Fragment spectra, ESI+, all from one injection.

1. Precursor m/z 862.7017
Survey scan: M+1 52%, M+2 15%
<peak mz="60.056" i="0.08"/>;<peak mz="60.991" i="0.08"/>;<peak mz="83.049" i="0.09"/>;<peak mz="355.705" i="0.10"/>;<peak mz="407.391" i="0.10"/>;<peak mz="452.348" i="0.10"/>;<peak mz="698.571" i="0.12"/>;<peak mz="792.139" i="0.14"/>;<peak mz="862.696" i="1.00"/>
Ion formula probably C50H98NNaO6P+. This ion alone may not settle the call. Eluted at 14.3 min.

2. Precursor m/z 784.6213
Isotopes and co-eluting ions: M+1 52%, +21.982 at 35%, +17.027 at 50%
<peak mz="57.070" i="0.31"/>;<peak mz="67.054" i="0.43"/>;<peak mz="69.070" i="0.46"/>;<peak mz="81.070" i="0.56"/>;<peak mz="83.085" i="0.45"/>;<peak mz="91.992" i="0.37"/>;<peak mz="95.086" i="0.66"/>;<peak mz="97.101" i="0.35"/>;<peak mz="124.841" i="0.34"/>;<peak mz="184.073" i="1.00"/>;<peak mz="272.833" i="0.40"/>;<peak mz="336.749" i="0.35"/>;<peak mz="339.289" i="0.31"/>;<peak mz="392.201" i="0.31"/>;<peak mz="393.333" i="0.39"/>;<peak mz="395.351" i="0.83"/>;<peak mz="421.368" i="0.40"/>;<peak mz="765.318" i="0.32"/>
Ion formula probably C45H87NO7P+. Eluted at 14.3 min.
Fragment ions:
421.368 C27H49O3+
395.351 C25H47O3+
339.289 C21H39O3+
184.073 C5H15NO4P+
97.101 C7H13+
95.086 C7H11+
83.085 C6H11+
81.070 C6H9+
69.070 C5H9+
67.054 C5H7+
57.070 C4H9+

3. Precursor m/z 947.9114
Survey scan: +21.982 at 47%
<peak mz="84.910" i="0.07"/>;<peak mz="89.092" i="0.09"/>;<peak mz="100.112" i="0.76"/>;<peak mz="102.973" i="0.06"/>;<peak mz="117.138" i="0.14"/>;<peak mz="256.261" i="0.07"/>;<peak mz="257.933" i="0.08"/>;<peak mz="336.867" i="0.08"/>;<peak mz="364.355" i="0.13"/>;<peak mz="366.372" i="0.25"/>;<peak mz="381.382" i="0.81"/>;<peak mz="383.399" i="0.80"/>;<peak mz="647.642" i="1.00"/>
Fragments with one fitting formula: 117.138 C6H17N2+, 100.112 C6H14N+. No formula scored well. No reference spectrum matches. Eluted at 14.3 min.

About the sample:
Organism: Homo sapiens
Acquired on: Thermo Q Exactive Orbitrap
Run details: treatment: 13C3 serine tracer; strain: A549; time: 24 hours; method: reversed phase C18, positive mode; material: lung cancer cells; genotype: wild type
Dataset: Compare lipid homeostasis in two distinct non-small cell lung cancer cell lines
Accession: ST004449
